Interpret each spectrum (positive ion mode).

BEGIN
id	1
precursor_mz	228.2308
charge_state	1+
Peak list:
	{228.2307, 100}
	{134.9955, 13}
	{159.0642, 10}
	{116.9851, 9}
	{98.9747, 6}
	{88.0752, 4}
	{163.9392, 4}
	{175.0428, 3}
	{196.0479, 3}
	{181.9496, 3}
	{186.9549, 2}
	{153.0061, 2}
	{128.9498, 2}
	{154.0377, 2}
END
Tentative composition C14H30NO+. This spectrum alone may not be enough to confirm it. Eluted at 382 s.

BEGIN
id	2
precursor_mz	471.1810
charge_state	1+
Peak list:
	{471.1799, 100} [C20H32NaO11+ precursor]
	{281.0977, 40} [C12H18NaO6+]
	{195.0615, 26} [C8H12NaO4+]
	{299.1083, 26} [C12H20NaO7+]
	{367.1338, 18} [C16H24NaO8+]
	{385.1447, 16} [C16H26NaO9+]
	{213.0720, 16} [C8H14NaO5+]
	{109.1005, 6} [C8H13+]
	{107.0850, 6} [C8H11+]
	{81.0695, 5} [C6H9+]
	{95.0848, 5} [C7H11+]
	{121.1001, 5} [C9H13+]
	{89.0592, 5} [C4H9O2+]
	{133.1003, 4} [C10H13+]
END
Likely CC(O)CC(=O)OC(C)CC(=O)OC(C)CC(=O)OC(C)CC(=O)OC(C)CC(=O)O (C20H32O11, [M+Na]+). Eluted at 422 s.
Possible structures for C20H32O11 [M+Na]+ (probability): CC(O)CC(=O)OC(C)CC(=O)OC(C)CC(=O)OC(C)CC(=O)OC(C)CC(=O)O, p=0.73; something else, p=0.27

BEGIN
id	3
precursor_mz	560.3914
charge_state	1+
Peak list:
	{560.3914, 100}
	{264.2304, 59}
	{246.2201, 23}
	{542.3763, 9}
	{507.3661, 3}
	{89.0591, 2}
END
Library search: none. Candidate ion formulas, none certain: C33H54NO6+ (89% of fragment height). Under C33H54NO6+: fragment formulas: 507.3661 C30H51O6+, 264.2304 C17H30NO+, 246.2201 C17H28N+. Eluted at 425 s.

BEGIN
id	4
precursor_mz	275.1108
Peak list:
	{159.0642, 100} [C7H11O4+]
	{266.1627, 15}
	{117.0538, 10} [C5H9O3+]
	{257.1575, 7}
	{252.1657, 5}
	{275.1104, 5} [C12H19O7+ precursor]
	{243.1603, 4}
END
Tentative composition C12H19O7+. This spectrum alone may not be enough to confirm it. Eluted at 395 s.

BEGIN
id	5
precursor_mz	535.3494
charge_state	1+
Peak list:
	{491.3597, 100} [C32H47N2O2+]
	{535.3494, 53} [C33H47N2O4+ precursor]
	{214.1574, 20} [C15H20N+]
	{229.1808, 13} [C16H23N+•]
	{256.2040, 9} [C18H26N+]
	{324.2662, 4} [C23H34N+]
END
Tentative composition C33H47N2O4+. Eluted at 404 s.

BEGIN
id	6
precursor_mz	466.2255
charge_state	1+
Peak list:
	{155.0693, 100} [C8H11O3+]
	{87.0436, 50} [C4H7O2+]
	{173.0799, 34} [C8H13O4+]
	{259.1160, 31} [C12H19O6+]
	{191.0901, 23} [C8H15O5+]
	{277.1264, 16} [C12H21O7+]
	{105.0540, 12} [C4H9O3+]
	{241.1056, 10} [C12H17O5+]
	{345.1522, 8} [C16H25O8+]
	{159.0648, 5} [C7H11O4+]
	{117.0536, 5} [C5H9O3+]
	{363.1626, 5} [C16H27O9+]
END
Likely CC(O)CC(=O)OC(C)CC(=O)OC(C)CC(=O)OC(C)CC(=O)OC(C)CC(=O)O (C20H32O11, [M+NH4]+). Eluted at 422 s.
Possible structures for C20H32O11 [M+NH4]+ (probability): CC(O)CC(=O)OC(C)CC(=O)OC(C)CC(=O)OC(C)CC(=O)OC(C)CC(=O)O, p=0.72; something else, p=0.28

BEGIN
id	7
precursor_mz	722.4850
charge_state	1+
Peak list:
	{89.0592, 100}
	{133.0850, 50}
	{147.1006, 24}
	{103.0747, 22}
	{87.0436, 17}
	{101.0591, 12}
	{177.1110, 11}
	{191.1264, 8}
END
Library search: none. Formula: undetermined. Fragments with one fitting formula: 147.1006 C7H15O3+, 133.0850 C6H13O3+, 103.0747 C5H11O2+, 101.0591 C5H9O2+, 89.0592 C4H9O2+, 87.0436 C4H7O2+. Commonly read as 133.0850 (polyethylene glycol unit), 89.0592 (polyethylene glycol unit), though other structures fit. Eluted at 372 s.

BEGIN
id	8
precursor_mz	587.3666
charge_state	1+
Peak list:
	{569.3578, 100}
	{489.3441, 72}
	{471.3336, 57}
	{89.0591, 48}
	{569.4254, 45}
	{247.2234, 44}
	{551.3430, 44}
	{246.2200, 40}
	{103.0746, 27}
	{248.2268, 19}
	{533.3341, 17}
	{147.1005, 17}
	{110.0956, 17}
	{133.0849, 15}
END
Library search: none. Formula: undetermined. Fragments with one fitting formula: 147.1005 C7H15O3+, 133.0849 C6H13O3+, 110.0956 C7H12N+, 103.0746 C5H11O2+, 89.0591 C4H9O2+. Commonly read as 133.0849 (polyethylene glycol unit), 89.0591 (polyethylene glycol unit), though other structures fit. Eluted at 384 s.

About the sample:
Source given for the study: environmental samples
Acquired on: Q Exactive
Study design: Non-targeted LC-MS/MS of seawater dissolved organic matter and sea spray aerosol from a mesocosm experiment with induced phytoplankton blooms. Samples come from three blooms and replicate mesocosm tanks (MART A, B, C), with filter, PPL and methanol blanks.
Time: time point A
Setting: BEAST 2018 mesocosm experiment
Bloom: 2
Material: sea spray aerosol
Dataset: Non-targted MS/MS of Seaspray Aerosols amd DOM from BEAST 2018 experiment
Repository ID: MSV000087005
